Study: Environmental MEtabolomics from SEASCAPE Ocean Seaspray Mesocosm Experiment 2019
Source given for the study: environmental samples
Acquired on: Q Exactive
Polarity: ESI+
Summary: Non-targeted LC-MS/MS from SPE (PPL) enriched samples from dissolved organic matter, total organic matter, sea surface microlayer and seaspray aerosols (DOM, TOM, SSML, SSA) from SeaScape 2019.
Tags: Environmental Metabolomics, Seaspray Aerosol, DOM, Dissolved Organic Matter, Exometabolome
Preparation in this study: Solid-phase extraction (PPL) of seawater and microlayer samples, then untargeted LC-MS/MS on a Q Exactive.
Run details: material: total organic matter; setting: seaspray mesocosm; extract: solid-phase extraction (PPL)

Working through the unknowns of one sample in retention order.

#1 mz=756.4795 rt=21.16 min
221.1533 | 100.0% (C14H21O2+)
305.2108 | 68.9% (C19H29O3+)
184.0731 | 50.1% (C5H15NO4P+)
323.2213 | 16.2% (C19H31O4+)
193.1224 | 9.5% (C12H17O2+)
277.2166 | 8.0% (C18H29O2+)
285.2419 | 7.1% (C17H33O3+)
615.4623 | 7.1% (C38H63O6+ (C2H8NO4P lost))
379.2486 | 5.9% (C22H35O5+)
95.0851 | 5.3% (C7H11+)
280.2635 | 4.1% (C18H34NO+)
121.1009 | 3.9%
86.0961 | 3.8%
179.1430 | 3.7%
135.1172 | 3.5%
81.0705 | 3.4%
125.0007 | 3.3%
109.1018 | 3.1%
295.2257 | 3.0%
287.2000 | 3.0%
311.2578 | 3.0%
189.1274 | 2.8%
97.1020 | 2.8%
83.0862 | 2.3%
151.1118 | 2.1%
459.2179 | 2.1%
123.1175 | 2.0%
ID: Ion formula probably C40H71NO10P+. (p = 0.63)

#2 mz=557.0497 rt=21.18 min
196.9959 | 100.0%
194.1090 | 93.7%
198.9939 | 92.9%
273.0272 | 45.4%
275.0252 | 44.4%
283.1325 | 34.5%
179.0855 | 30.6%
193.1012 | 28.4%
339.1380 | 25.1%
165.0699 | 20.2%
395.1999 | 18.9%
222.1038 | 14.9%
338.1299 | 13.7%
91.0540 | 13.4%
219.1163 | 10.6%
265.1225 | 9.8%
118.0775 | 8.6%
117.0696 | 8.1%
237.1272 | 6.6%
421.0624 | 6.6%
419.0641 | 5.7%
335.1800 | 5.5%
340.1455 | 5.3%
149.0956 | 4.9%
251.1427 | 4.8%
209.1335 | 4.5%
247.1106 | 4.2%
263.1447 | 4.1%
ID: By mass alone: 165.0699 C13H9+, 117.0696 C9H9+, 91.0540 C7H7+.

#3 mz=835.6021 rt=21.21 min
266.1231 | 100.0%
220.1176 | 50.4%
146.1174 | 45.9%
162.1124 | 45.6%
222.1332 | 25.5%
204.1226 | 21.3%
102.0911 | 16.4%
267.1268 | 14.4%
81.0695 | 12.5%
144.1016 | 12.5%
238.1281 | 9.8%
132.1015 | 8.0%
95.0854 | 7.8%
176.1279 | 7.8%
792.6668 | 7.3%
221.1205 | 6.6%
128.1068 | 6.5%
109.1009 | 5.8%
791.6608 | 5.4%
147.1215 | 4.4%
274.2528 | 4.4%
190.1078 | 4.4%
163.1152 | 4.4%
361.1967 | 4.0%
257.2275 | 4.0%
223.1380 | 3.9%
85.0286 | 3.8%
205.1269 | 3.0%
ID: By mass alone: 162.1124 C7H16NO3+, 146.1174 C7H16NO2+, 144.1016 C7H14NO2+, 132.1015 C6H14NO2+, 128.1068 C7H14NO+, 109.1009 C8H13+, 102.0911 C5H12NO+, 95.0854 C7H11+, 81.0695 C6H9+.

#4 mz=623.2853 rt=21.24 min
531.2391 | 100.0% (C33H31N4O3+ (C3H8O3 lost))
549.2667 | 78.4%
559.2523 | 51.7%
563.2830 | 51.1%
485.2335 | 43.0% (C32H29N4O+ (C4H10O5 lost))
515.2443 | 40.4% (C33H31N4O2+ (C3H8O4 lost))
532.2422 | 37.6%
550.2697 | 24.4%
591.2804 | 23.5%
545.2711 | 22.9%
476.2175 | 21.3% (C27H30N3O5+ (C9H9NO lost))
560.2548 | 19.2%
521.2561 | 18.6% (C34H35NO4+•)
564.2866 | 16.7%
459.2170 | 15.3%
503.2444 | 13.8% (C32H31N4O2+ (C4H8O4 lost))
486.2457 | 12.6%
516.2462 | 10.7%
460.2221 | 9.5% (C27H30N3O4+ (C9H9NO2 lost))
477.2362 | 9.3%
546.2609 | 8.9% (C31H36N3O6+ (C5H3N lost))
531.1750 | 8.7%
541.2397 | 8.2%
592.2844 | 7.6%
549.1817 | 7.3%
513.2297 | 6.8%
522.2604 | 6.6%
531.1396 | 5.9%
ID: C36H39N4O6+; most likely C36H38N4O6 as [M+H]+. No structure assigned. (p = 0.77)

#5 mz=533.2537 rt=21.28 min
515.2439 | 100.0% (C33H31N4O2+ (H2O lost))
516.2470 | 54.2%
533.2542 | 29.9% (C33H33N4O3+ (precursor))
505.2617 | 9.4%
517.2499 | 9.2%
515.1818 | 7.9%
500.2204 | 7.0%
515.1488 | 5.7%
506.2644 | 4.5%
501.2244 | 4.3%
516.1844 | 4.3%
518.2461 | 3.3%
516.1513 | 3.2%
461.2301 | 2.9%
487.2564 | 2.6%
471.2551 | 2.3%
489.2724 | 2.0%
477.2700 | 2.0%
ID: C33H33N4O3+; most likely C33H32N4O3 as [M+H]+. No structure assigned. This scan alone may not settle the call. (p = 0.71)

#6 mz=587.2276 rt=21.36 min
511.2126 | 100.0% (C33H27N4O2+ (C2H4O3 lost))
483.2171 | 83.6%
484.2234 | 54.6%
527.2073 | 52.0% (C33H27N4O3+ (C2H4O2 lost))
512.2170 | 40.2%
543.2385 | 38.9% (C34H31N4O3+ (CO2 lost))
482.2092 | 32.6%
528.2110 | 24.1%
455.2234 | 23.3% (C31H27N4+ (C4H4O5 lost))
500.2191 | 22.6%
456.2282 | 19.5%
487.2123 | 15.9% (C31H27N4O2+ (C4H4O3 lost))
481.2023 | 15.4% (C32H25N4O+ (C3H6O4 lost))
485.2327 | 15.2% (C32H29N4O+ (C3H2O4 lost))
544.2428 | 15.2%
499.2133 | 13.4% (C32H27N4O2+ (C3H4O3 lost))
496.1889 | 11.5%
513.2427 | 11.0%
501.2385 | 8.6%
511.1502 | 7.4%
529.2197 | 7.1%
488.2161 | 5.4%
483.1590 | 5.3%
457.2361 | 5.2%
511.1181 | 5.2%
527.1429 | 4.7%
514.2489 | 4.5%
497.1913 | 4.4%
ID: Ion formula probably C35H31N4O5+. This scan alone may not settle the call. (p = 0.73).
Possible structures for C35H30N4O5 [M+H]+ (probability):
- C=CC1=C(C)c2cc3[nH]c(c(C=CC(=O)O)c3C)c3c4nc(cc5[nH]c(cc1n2)c(C)c5C=C)C(C)=C4C(=O)C3C(=O)OC: 0.27
- something else: 0.73

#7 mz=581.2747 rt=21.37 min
549.2487 | 100.0% (C33H33N4O4+ (CH4O lost))
550.2530 | 64.0%
581.2747 | 47.9% (C34H37N4O5+ (precursor))
476.2191 | 37.8% (C30H28N4O2+•)
553.2801 | 21.2% (C33H37N4O4+ (CO lost))
537.2873 | 20.0%
521.2560 | 17.8%
477.2150 | 15.5%
522.2602 | 12.8%
509.2900 | 10.9% (C32H37N4O2+ (C2O3 lost))
535.2720 | 9.9%
551.2619 | 9.7%
449.2329 | 9.2% (C29H29N4O+ (C5H8O4 lost))
503.2431 | 9.2% (C32H31N4O2+ (C2H6O3 lost))
554.2824 | 8.7%
563.2644 | 8.6% (C34H35N4O4+ (H2O lost))
538.2912 | 8.2%
450.2380 | 8.0% (C26H32N3O4+ (C8H5NO lost))
477.2670 | 6.4%
489.2293 | 6.2%
552.2754 | 5.8%
564.2691 | 4.0%
523.2260 | 4.0%
504.2478 | 3.5%
536.2747 | 3.5%
435.2166 | 3.5%
490.2325 | 3.4%
531.2371 | 3.2%
ID: C34H37N4O5+; most likely C34H36N4O5 as [M+H]+. No structure assigned. Likely class: Tetrapyrroles and derivatives. (p = 0.79)

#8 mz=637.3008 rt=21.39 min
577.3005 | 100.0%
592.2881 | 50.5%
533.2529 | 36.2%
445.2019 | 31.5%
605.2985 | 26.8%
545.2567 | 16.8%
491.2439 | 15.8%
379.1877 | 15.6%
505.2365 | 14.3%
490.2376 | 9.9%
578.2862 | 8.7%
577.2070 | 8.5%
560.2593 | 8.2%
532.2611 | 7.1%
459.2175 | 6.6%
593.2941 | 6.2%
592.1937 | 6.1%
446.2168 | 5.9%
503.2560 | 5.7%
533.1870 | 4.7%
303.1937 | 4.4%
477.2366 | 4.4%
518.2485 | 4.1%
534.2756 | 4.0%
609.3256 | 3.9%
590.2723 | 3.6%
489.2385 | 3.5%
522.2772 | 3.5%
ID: The ion is C37H41N4O6+. This scan alone may not settle the call.

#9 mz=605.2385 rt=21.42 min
501.2276 | 100.0%
502.2315 | 43.7%
500.2161 | 13.3% (C29H30N3O5+ (C6H3NO lost))
473.2333 | 12.0%
474.2388 | 10.5%
501.1663 | 5.3%
501.1356 | 4.7%
546.2399 | 4.5% (C34H32N3O4+ (CHNO2 lost))
486.2009 | 3.0%
475.2435 | 2.9%
458.2463 | 2.8%
503.2377 | 2.7%
499.2121 | 2.2%
502.1682 | 2.2%
ID: Ion formula probably C35H33N4O6+. Likely class: Tetrapyrroles and derivatives. (p = 0.54).
Possible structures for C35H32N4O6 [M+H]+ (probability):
- C=Cc1c(C)c2cc3nc(c4c5[nH]c(cc6nc(cc1[nH]2)C(C)=C6CC)c(C)c5C(=O)C4(O)C(=O)OC)C(C=CC(=O)O)=C3C: 0.42
- something else: 0.58

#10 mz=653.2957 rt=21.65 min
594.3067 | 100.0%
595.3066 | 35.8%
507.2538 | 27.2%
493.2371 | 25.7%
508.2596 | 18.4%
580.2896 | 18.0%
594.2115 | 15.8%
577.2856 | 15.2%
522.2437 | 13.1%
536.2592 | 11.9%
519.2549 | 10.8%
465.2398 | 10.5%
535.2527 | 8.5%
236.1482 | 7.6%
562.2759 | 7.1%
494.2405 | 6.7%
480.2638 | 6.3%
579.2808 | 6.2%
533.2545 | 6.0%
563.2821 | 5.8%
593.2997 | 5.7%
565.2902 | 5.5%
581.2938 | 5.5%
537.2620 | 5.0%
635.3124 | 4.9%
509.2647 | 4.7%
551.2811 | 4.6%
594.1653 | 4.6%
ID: Ion formula probably C37H41N4O7+. This scan alone may not settle the call.

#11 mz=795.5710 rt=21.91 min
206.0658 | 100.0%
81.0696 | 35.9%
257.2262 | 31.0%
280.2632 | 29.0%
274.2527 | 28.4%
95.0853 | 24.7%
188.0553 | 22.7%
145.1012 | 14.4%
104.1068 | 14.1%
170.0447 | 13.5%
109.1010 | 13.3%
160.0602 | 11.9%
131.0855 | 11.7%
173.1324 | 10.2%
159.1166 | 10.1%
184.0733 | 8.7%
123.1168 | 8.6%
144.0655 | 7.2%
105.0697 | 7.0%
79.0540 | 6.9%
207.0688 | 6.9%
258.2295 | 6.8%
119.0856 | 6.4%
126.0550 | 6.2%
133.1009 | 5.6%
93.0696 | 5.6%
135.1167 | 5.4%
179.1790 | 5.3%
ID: By mass alone: 173.1324 C13H17+, 170.0447 C7H8NO4+, 160.0602 C6H10NO4+, 159.1166 C12H15+, 145.1012 C11H13+, 144.0655 C6H10NO3+, 135.1167 C10H15+, 133.1009 C10H13+, 131.0855 C10H11+, 126.0550 C6H8NO2+, 123.1168 C9H15+, 119.0856 C9H11+, 109.1010 C8H13+, 105.0697 C8H9+, 104.1068 C5H14NO+, 95.0853 C7H11+, 93.0696 C7H9+, 81.0696 C6H9+, 79.0540 C6H7+.

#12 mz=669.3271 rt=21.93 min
563.2650 | 100.0% (C34H35N4O4+ (C4H10O3 lost))
595.3120 | 66.4%
567.3140 | 54.1%
564.2864 | 33.3%
236.1492 | 27.0% (C10H22NO5+)
596.3142 | 20.6%
568.2999 | 16.7%
551.3027 | 12.8%
536.2765 | 11.8%
472.3645 | 10.4%
563.1952 | 9.4%
432.3318 | 8.3%
535.2695 | 7.9%
595.2170 | 7.7%
567.2242 | 5.5% (C32H31N4O6+ (C6H14O lost))
473.3668 | 4.7%
144.1016 | 4.6% (C7H14NO2+)
605.2962 | 4.6% (C33H41N4O7+ (C5H4 lost))
563.1555 | 4.5%
669.3310 | 4.5% (C38H45N4O7+ (precursor))
237.1531 | 4.2%
552.3057 | 4.1%
433.3365 | 3.9%
610.3362 | 3.9%
564.1957 | 3.7%
414.3225 | 3.6%
545.2592 | 3.6%
446.3542 | 3.5%
ID: C38H45N4O7+; most likely C38H44N4O7 as [M+H]+. No structure assigned. Likely class: Tetrapyrroles and derivatives. This scan alone may not settle the call. (p = 0.90).
Possible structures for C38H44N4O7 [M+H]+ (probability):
- CCc1c(C)c2[nH]c1=Cc1[nH]c3c(c1C)C(=O)C(C)(C(=O)OC)C3=C1NC(=Cc3[nH]c(c(CC(=O)OC)c3C)C=2)C(C)C1CCC(=O)OC: 0.19
- something else: 0.81

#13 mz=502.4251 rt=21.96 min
260.2373 | 100.0% (C18H30N+)
224.2009 | 56.3% (C14H26NO+)
95.0853 | 51.5% (C7H11+)
81.0697 | 47.3% (C6H9+)
109.1010 | 38.6% (C8H13+)
67.0540 | 31.5% (C5H7+)
278.2477 | 25.8% (C18H32NO+)
123.1167 | 22.5% (C9H15+)
131.0855 | 19.8% (C10H11+)
243.2109 | 19.1% (C18H27+)
145.1013 | 17.3% (C11H13+)
119.0854 | 16.9% (C9H11+)
117.0697 | 15.2% (C9H9+)
159.1172 | 14.3% (C12H15+)
79.0540 | 14.1% (C6H7+)
133.1013 | 14.0% (C10H13+)
83.0855 | 13.2% (C6H11+)
91.0542 | 12.8% (C7H7+)
107.0853 | 11.6% (C8H11+)
121.1012 | 11.2% (C9H13+)
93.0697 | 11.2% (C7H9+)
69.0697 | 10.5% (C5H9+)
82.0651 | 10.0% (C5H8N+)
105.0698 | 9.7% (C8H9+)
97.1010 | 8.0% (C7H13+)
189.1639 | 7.0% (C14H21+)
502.4249 | 6.7% (C32H56NO3+ (precursor))
207.1747 | 6.6% (C14H23O+)
ID: Tentatively the lipid Cer 32:4;O3 (C32H57NO4, [M+H-H2O]+). (p = 0.51)

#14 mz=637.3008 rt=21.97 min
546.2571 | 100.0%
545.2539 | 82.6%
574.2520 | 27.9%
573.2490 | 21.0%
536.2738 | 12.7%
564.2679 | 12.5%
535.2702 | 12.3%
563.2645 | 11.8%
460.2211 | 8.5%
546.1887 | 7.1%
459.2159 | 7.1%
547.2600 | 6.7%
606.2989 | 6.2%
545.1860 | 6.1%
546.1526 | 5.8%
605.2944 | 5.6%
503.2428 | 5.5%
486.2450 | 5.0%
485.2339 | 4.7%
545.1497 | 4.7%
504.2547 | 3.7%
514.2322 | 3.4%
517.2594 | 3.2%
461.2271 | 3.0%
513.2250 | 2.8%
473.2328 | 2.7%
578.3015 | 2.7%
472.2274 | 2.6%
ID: The ion is C37H41N4O6+. This scan alone may not settle the call.

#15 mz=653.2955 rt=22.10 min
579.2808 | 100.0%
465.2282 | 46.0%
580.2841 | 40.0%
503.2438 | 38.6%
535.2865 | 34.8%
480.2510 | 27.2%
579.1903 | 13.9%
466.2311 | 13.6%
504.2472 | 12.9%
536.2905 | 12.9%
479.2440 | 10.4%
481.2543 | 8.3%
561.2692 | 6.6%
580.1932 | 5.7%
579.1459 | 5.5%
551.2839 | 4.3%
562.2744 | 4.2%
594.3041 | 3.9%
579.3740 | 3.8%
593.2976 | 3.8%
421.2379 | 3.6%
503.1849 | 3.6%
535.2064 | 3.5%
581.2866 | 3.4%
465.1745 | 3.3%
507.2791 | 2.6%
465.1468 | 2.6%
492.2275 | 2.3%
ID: Ion formula probably C37H41N4O7+. This scan alone may not settle the call.
